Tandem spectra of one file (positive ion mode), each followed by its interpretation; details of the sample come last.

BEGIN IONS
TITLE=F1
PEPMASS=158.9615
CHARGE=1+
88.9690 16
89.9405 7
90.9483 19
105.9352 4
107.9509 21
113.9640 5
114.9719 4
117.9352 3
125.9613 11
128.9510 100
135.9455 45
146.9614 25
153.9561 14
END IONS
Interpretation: Reads as inorganic or metal-containing ion. Estimated probability 0.80. RT 2.3 min.

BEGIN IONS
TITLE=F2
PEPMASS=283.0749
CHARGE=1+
187.0871 9 C11H11N2O+ (CH4O3S lost)
188.0945 16 C11H12N2O+•
202.1101 11 C12H14N2O+•
203.1181 100 C12H15N2O+ (SO3 lost)
283.0751 42 C12H15N2O4S+ precursor
END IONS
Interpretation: Tentative composition C12H15N2O4S+. Estimated probability 0.78. RT 2.4 min.
Ranked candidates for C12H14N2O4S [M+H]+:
Bufothionine, C[N+]1(C)CCc2c[nH]c3ccc(OS(=O)(=O)[O-])c1c23, p=39%
none of these, p=61%

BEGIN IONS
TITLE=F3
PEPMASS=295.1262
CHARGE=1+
79.0551 4 C6H7+
98.0607 28 C5H8NO+
106.0653 7 C7H8N+
107.0494 7 C7H7O+
116.0498 6 C8H6N+
116.0712 4 C5H10NO2+
133.0765 5 C8H9N2+
134.0604 7 C8H8NO+
136.0760 6 C8H10NO+
144.0659 13 C6H10NO3+
162.0770 3 C6H12NO4+
172.0603 3 C7H10NO4+
185.1082 5 C12H13N2+
189.0553 4 C11H9O3+
213.1030 13 C13H13N2O+ (CH6O4 lost)
231.0657 3 C13H11O4+ (CH8N2O lost)
249.1233 4 C13H17N2O3+ (CH2O2 lost)
259.1087 12 C14H15N2O3+ (2 H2O lost)
277.0794 4
277.1183 20 C14H17N2O4+ (H2O lost)
277.1544 3
295.1293 100 C14H19N2O5+ precursor
END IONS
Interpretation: C14H19N2O5+; most likely C14H18N2O5 as [M+H]+. No structure assigned. Estimated probability 0.73. RT 2.4 min.

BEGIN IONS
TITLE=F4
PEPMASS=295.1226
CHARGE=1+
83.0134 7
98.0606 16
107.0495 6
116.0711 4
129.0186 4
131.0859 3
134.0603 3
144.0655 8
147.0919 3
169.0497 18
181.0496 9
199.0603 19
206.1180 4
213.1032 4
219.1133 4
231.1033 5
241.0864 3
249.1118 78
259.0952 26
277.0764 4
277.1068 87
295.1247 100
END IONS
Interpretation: Low-mass fragments fit 98.0606 C5H8NO+, 83.0134 C4H3O2+. RT 2.4 min.

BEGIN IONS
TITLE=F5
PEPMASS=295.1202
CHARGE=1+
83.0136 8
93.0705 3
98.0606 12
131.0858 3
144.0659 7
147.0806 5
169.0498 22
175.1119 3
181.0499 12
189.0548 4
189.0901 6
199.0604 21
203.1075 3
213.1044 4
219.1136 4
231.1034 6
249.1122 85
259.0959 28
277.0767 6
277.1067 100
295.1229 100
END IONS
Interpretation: Low-mass fragments fit 98.0606 C5H8NO+, 83.0136 C4H3O2+. RT 2.5 min.

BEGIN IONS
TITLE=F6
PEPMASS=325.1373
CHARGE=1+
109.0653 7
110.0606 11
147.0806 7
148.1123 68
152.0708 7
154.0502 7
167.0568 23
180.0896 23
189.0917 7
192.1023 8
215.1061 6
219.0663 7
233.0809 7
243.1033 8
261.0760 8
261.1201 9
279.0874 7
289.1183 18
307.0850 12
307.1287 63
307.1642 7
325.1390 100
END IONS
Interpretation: Neutral losses: H2O to 307.1287, 2 H2O to 289.1183. Low-mass fragments fit 148.1123 C10H14N+. Tentative formulas, best first: C13H22N2NaO6+ 0.21. RT 2.5 min.

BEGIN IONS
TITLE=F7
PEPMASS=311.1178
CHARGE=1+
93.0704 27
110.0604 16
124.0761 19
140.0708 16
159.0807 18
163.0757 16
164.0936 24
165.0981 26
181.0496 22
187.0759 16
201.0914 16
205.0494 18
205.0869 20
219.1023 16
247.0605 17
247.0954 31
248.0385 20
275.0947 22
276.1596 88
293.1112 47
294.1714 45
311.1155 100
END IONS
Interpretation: Low-mass fragments fit 93.0704 C7H9+. RT 2.6 min.

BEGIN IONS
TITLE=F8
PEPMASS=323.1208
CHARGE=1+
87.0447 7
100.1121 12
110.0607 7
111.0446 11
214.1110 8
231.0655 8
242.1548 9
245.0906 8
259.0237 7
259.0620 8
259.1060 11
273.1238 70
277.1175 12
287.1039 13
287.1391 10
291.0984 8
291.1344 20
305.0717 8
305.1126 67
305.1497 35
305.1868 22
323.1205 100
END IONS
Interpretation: Neutral losses: CH2O2 to 277.1175, CH2O2 + H2O to 259.1060. Low-mass fragments fit 110.0607 C6H8NO+, 100.1121 C6H14N+, 87.0447 C4H7O2+. RT 2.6 min.

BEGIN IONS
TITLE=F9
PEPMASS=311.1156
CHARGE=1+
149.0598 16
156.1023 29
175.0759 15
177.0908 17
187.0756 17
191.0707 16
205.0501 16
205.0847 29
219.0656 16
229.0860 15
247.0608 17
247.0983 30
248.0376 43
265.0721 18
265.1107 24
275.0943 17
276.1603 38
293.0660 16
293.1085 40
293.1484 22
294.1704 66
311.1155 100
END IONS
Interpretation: Neutral losses: 2 H2O to 275.0943, CH2O2 to 265.1107. RT 2.6 min.

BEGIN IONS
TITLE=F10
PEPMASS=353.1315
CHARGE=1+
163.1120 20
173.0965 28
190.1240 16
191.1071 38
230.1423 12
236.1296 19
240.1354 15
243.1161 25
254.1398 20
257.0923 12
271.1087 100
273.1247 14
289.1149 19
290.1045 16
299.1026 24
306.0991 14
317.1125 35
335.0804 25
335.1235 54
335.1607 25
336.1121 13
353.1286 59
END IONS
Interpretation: Neutral losses: 2 H2O to 317.1125, CH2O2 + H2O to 289.1149. RT 2.6 min.

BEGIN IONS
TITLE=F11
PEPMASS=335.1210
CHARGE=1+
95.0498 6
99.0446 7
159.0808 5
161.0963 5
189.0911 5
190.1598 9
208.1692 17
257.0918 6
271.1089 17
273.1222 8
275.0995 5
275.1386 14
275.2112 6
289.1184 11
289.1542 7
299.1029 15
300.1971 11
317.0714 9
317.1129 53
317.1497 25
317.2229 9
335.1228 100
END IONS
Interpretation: Neutral losses: C2H4O2 to 275.0995. Low-mass fragments fit 99.0446 C5H7O2+, 95.0498 C6H7O+. RT 2.6 min.

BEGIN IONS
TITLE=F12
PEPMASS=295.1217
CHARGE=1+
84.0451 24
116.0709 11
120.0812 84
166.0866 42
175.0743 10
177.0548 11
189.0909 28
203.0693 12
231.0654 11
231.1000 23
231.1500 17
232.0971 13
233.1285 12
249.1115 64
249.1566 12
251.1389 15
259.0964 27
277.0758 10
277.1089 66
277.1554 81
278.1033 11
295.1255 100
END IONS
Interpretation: Low-mass fragments fit 120.0812 C8H10N+, 116.0709 C5H10NO2+, 84.0451 C4H6NO+. RT 2.7 min.

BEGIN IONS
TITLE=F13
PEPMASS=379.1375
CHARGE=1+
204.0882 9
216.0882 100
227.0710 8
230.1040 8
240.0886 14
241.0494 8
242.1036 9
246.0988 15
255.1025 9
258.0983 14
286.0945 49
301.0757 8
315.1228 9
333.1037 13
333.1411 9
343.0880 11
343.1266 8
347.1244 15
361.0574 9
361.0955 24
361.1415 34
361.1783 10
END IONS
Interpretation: Unassigned. RT 2.7 min.

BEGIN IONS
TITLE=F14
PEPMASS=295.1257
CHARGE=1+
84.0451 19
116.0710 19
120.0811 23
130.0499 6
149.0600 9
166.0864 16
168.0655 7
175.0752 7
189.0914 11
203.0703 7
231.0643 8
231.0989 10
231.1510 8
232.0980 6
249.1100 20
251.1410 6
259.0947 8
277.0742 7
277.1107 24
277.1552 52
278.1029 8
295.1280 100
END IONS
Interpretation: Low-mass fragments fit 130.0499 C5H8NO3+, 120.0811 C8H10N+, 116.0710 C5H10NO2+, 84.0451 C4H6NO+. RT 2.7 min.

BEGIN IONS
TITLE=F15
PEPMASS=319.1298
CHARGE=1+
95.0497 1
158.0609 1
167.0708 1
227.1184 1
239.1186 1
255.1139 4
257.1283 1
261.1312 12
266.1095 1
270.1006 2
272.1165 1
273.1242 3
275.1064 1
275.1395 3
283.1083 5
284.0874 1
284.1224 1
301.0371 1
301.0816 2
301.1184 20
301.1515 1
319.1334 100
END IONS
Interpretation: Neutral losses: 2 H2O to 283.1083, CH2O2 to 273.1242, CH2O2 + H2O to 255.1139. Low-mass fragments fit 95.0497 C6H7O+. RT 2.7 min.

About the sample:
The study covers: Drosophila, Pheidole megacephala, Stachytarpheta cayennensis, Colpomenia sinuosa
Acquired on: Q Exactive
Preparation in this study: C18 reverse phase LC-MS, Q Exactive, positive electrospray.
This injection: extract: methanol (100%); method: C18 reverse phase, positive mode, Q Exactive; latitude and longitude as deposited: 21.64 N, 158.06 W; material: seawater dissolved organic matter
Data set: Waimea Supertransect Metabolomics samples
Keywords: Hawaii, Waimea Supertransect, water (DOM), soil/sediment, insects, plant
